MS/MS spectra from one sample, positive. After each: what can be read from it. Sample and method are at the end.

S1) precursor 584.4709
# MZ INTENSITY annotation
45.033 582 C2H5O+
57.069 690
69.070 96 C5H9+
71.085 85 C5H11+
85.100 65
87.044 219 C4H7O2+
89.059 999 C4H9O2+
95.082 123
97.104 51
125.057 63
133.085 416
269.001 49
335.291 73
377.237 72
Annotation: Best ion formula, uncertain: C30H66NO9+. This scan alone may not settle the call. Estimated probability 0.73. RT 13.4 min.
Structure candidates for C30H62O9 [M+NH4]+, most likely first: CCCCCCCCCCCCCCOCCOCCOCCOCCOCCOCCOCCOCCO: 0.29; something else: 0.71

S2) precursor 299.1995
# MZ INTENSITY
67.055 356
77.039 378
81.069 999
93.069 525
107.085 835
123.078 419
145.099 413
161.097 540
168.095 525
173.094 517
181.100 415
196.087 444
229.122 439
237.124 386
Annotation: The ion is C20H27O2+. RT 13.3 min.

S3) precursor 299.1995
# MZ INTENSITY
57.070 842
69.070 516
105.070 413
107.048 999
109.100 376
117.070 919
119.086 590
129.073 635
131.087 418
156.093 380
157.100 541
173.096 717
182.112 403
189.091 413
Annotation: The ion is C20H27O2+. RT 13.3 min.

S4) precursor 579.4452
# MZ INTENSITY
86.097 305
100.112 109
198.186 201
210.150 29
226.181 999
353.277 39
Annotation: Low-mass fragments fit 100.112 C6H14N+, 86.097 C5H12N+. Possible markers: 86.097 (leucine or isoleucine immonium). RT 13.3 min.

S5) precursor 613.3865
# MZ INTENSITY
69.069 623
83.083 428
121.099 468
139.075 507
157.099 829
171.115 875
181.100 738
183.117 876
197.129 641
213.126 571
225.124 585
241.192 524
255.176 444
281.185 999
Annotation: No annotation. RT 13.4 min.

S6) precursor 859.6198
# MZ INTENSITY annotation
226.179 17
248.160 10
375.268 9
492.343 21
505.372 45
557.441 11
601.432 70
619.442 36
692.532 9
714.514 446 C38H69N5NaO6+
715.517 102
732.523 186 C38H71N5NaO7+
733.531 19 C40H74N2NaO8+
859.623 999 C45H84N6NaO8+ (precursor)
Annotation: Likely formula C45H84N6O8 ([M+Na]+, ion C45H84N6NaO8+). Likely class: Carboxylic acids and derivatives. Estimated probability 0.79. RT 13.3 min.

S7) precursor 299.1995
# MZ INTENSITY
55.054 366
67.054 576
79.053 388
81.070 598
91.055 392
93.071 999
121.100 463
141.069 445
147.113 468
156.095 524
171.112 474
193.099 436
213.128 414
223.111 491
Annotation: The ion is C20H27O2+. RT 13.5 min.

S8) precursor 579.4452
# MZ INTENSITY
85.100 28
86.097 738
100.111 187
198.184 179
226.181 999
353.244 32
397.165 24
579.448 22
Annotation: Ranked ion formulas (unconfirmed): C32H59N4O5+, score 0.09. Low-mass fragments fit 86.097 C5H12N+. Possible markers: 86.097 (leucine or isoleucine immonium). RT 13.3 min.

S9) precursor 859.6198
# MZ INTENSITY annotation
70.066 33 C4H8N+
111.081 44 C7H11O+
185.114 29
273.072 30
353.283 24
409.347 43 C29H45O+
601.430 52
619.440 37
714.517 264
715.518 91
732.524 233
733.529 41
745.558 29
859.624 999 C45H84N6NaO8+ (precursor)
Annotation: Likely formula C45H84N6O8 ([M+Na]+, ion C45H84N6NaO8+). Likely class: Carboxylic acids and derivatives. Estimated probability 0.74. RT 13.4 min.

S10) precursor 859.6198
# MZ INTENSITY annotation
249.152 13
281.135 15
397.304 13
446.336 16
492.340 79
505.374 42
557.438 14
601.428 141
619.446 30 C34H59N4O6+
714.516 526
715.518 65
732.525 242
733.525 39
859.625 999 C45H84N6NaO8+ (precursor)
Annotation: Likely formula C45H84N6O8 ([M+Na]+, ion C45H84N6NaO8+). Likely class: Carboxylic acids and derivatives. Estimated probability 0.79. RT 13.3 min.

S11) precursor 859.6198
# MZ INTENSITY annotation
239.144 20 C17H19O+
406.302 20 C18H40N5O5+
446.330 18
489.337 18 C20H46N6NaO6+
601.428 62
616.443 18
619.442 44
629.347 28
699.225 22
714.515 189
715.519 88
732.524 143
733.529 23
859.626 999 C45H84N6NaO8+ (precursor)
Annotation: Likely formula C45H84N6O8 ([M+Na]+, ion C45H84N6NaO8+). Likely class: Carboxylic acids and derivatives. Estimated probability 0.75. RT 13.4 min.

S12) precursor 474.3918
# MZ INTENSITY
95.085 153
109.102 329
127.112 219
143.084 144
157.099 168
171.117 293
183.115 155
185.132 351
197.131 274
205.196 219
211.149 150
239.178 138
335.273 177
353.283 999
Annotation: Best ion formula, uncertain: C30H52NO3+. This scan alone may not settle the call. RT 13.3 min.

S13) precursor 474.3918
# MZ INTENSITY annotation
109.102 685 C8H13+
149.132 276 C11H17+
163.147 505 C12H19+
171.117 374 C13H15+
183.117 436 C14H15+
185.133 272 C14H17+
197.131 363
203.143 656 C14H19O+
211.148 479 C16H19+
213.163 350
225.166 585
239.177 598
253.196 358 C19H25+
353.285 999
Annotation: Best ion formula, uncertain: C30H52NO3+. Estimated probability 0.85. RT 13.3 min.
Structure candidates for C30H48O3 [M+NH4]+, most likely first: Trametenolic acid, CC(C)=CCCC(C(=O)O)C1CCC2(C)C3=C(CCC12C)C1(C)CCC(O)C(C)(C)C1CC3: 0.09; CC(CCC1OC1(C)C)C1CCC2(C)C1(C)CCC13OC21CCC1C(C)(C)C(=O)CCC13C: 0.06; something else: 0.85

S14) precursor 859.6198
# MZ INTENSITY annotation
226.179 14
375.260 12
426.305 12
483.345 11
492.339 40
505.374 38
601.429 94
616.440 17
619.438 60
714.513 455 C38H69N5NaO6+
715.519 77
732.524 220
733.524 27
859.624 999 C45H84N6NaO8+ (precursor)
Annotation: Likely formula C45H84N6O8 ([M+Na]+, ion C45H84N6NaO8+). Likely class: Carboxylic acids and derivatives. Estimated probability 0.78. RT 13.3 min.

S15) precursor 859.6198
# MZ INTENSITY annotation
73.066 71 C4H9O+
83.050 28 C5H7O+
191.148 50
247.130 28
406.309 37
464.254 28
505.362 25
563.366 31 C29H52N2NaO7+
601.427 43
714.514 158 C38H69N5NaO6+
715.516 53
732.527 255
767.351 29
859.626 999 C45H84N6NaO8+ (precursor)
Annotation: Likely formula C45H84N6O8 ([M+Na]+, ion C45H84N6NaO8+). Likely class: Carboxylic acids and derivatives. This scan alone may not settle the call. Estimated probability 0.74. RT 13.5 min.

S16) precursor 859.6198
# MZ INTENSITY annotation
213.220 23
303.195 17 C19H27O3+
369.163 17
375.259 16
405.120 13
505.373 38
601.430 90
602.429 28 C33H56N5O5+
619.442 79
714.514 378 C38H69N5NaO6+
715.518 50
732.524 230 C38H71N5NaO7+
733.527 44
859.623 999 C45H84N6NaO8+ (precursor)
Annotation: Likely formula C45H84N6O8 ([M+Na]+, ion C45H84N6NaO8+). Likely class: Carboxylic acids and derivatives. Estimated probability 0.77. RT 13.4 min.

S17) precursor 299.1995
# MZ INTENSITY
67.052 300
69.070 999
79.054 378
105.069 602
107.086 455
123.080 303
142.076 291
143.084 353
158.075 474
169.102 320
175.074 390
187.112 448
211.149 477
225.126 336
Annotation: The ion is C20H27O2+. RT 13.3 min.

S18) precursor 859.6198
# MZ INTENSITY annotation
226.181 15 C13H24NO2+
236.986 14
406.302 25 C18H40N5O5+
446.333 15
517.368 13 C22H50N6NaO6+
601.424 33
615.439 19 C36H59N2O6+
619.432 28
714.510 201
715.518 60
732.521 158
733.523 19
852.596 15
859.623 999 C45H84N6NaO8+ (precursor)
Annotation: Likely formula C45H84N6O8 ([M+Na]+, ion C45H84N6NaO8+). Likely class: Carboxylic acids and derivatives. Estimated probability 0.75. RT 13.4 min.

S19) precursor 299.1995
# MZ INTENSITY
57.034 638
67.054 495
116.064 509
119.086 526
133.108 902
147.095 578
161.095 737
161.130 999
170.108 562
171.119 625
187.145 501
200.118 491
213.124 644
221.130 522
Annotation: Best ion formula, uncertain: C20H27O2+. RT 13.5 min.

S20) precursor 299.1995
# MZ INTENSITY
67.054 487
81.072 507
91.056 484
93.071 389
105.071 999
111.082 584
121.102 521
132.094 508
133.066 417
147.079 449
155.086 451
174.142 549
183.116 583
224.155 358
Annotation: The ion is C20H27O2+. RT 13.4 min.

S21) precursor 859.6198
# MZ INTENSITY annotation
136.082 26
215.141 30 C13H20NaO+
492.342 58
505.371 31
507.347 27 C20H48N6NaO7+
514.246 19
601.432 70
619.437 43
714.514 259 C38H69N5NaO6+
715.512 41
732.525 204
732.832 22
733.536 38
859.624 999 C45H84N6NaO8+ (precursor)
Annotation: Likely formula C45H84N6O8 ([M+Na]+, ion C45H84N6NaO8+). Likely class: Carboxylic acids and derivatives. Estimated probability 0.76. RT 13.4 min.

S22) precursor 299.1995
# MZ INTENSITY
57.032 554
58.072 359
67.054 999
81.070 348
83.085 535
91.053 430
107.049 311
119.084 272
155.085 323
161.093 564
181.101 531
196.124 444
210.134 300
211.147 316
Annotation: The ion is C20H27O2+. RT 13.4 min.

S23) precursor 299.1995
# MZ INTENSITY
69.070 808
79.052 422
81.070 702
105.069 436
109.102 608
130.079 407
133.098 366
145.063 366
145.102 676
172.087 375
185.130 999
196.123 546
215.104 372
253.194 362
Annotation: Best ion formula, uncertain: C20H27O2+. RT 13.4 min.

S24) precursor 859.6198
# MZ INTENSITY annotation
83.050 27
86.097 15 C5H12N+
226.185 43
492.333 17 C28H46NO6+
505.366 14
601.430 73
615.439 24
619.445 34 C34H59N4O6+
620.438 31
714.516 367
715.518 23
732.527 290
733.527 18
859.624 999 C45H84N6NaO8+ (precursor)
Annotation: Likely formula C45H84N6O8 ([M+Na]+, ion C45H84N6NaO8+). Likely class: Carboxylic acids and derivatives. Estimated probability 0.76. RT 13.4 min.

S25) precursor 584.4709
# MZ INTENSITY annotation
45.034 999 C2H5O+
45.063 27
57.071 512 C4H9+
73.029 153 C3H5O2+
73.066 105 C4H9O+
87.045 76 C4H7O2+
89.061 993
133.087 412
134.088 120
175.097 42 C8H15O4+
273.148 105
329.302 37
371.226 45 C16H35O9+
497.323 55
Annotation: Likely formula C30H62O9 ([M+NH4]+, ion C30H66NO9+). Estimated probability 0.74. RT 13.5 min.
Structure candidates for C30H62O9 [M+NH4]+, most likely first: CCCCCCCCCCCCCCOCCOCCOCCOCCOCCOCCOCCOCCO: 0.46; something else: 0.54

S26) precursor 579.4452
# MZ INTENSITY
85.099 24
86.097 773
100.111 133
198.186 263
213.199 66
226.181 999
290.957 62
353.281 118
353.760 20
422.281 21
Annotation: Ranked ion formulas (unconfirmed): C30H64N2O6P+, score 0.08. Low-mass fragments fit 86.097 C5H12N+. Possible markers: 86.097 (leucine or isoleucine immonium). RT 13.4 min.

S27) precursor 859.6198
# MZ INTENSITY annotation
226.182 40
446.329 15 C28H40N5+
492.339 48
505.372 28
601.429 85
602.433 18
615.439 17
616.443 27
619.439 32
714.512 342 C38H69N5NaO6+
715.517 49
732.524 217
733.525 29
859.623 999 C45H84N6NaO8+ (precursor)
Annotation: Likely formula C45H84N6O8 ([M+Na]+, ion C45H84N6NaO8+). Likely class: Carboxylic acids and derivatives. Estimated probability 0.78. RT 13.3 min.

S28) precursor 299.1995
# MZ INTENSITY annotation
67.055 729 C5H7+
69.071 901
81.071 447
93.070 580 C7H9+
144.094 999 C11H12+•
147.080 302 C10H11O+
157.102 510
159.118 419
173.133 359 C13H17+
186.103 403 C13H14O+•
187.112 528 C13H15O+
191.107 400 C12H15O2+
195.118 601 C15H15+
239.179 401 C18H23+ loss of C2H4O2
Annotation: Best ion formula, uncertain: C20H27O2+. Estimated probability 0.90. RT 13.5 min.

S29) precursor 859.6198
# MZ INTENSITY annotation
59.049 69 C3H7O+
253.158 122 C18H21O+
305.172 98
377.139 93
505.372 62
521.244 59 C22H36N5NaO8+•
545.294 86 C26H42N4NaO7+
601.431 276
692.341 209
714.513 506 C38H69N5NaO6+
715.521 70 C40H72N2NaO7+
732.520 218
733.519 86 C37H70N6NaO7+
859.623 999 C45H84N6NaO8+ (precursor)
Annotation: Likely formula C45H84N6O8 ([M+Na]+, ion C45H84N6NaO8+). Likely class: Carboxylic acids and derivatives. This scan alone may not settle the call. Estimated probability 0.74. RT 13.5 min.

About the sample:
Species: Sandwithia guyanensis
Acquired on: 6520 Quadrupole Time-of-Flight LC/MS
Preparation in this study: Bark extract fractionated chromatographically; fractions analysed by LC-MS/MS in positive mode on an Agilent 6520 QTOF.
Study design: Untargeted LC-MS/MS profiling of a Sandwithia guyanensis bark extract and its chromatographic fractions. The runs are fractions of one extract, so no group comparison is designed.
Run details: fraction: F13; material: bark
Dataset: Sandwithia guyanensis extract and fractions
Tags: Sandwithia, Euphorbiaceae
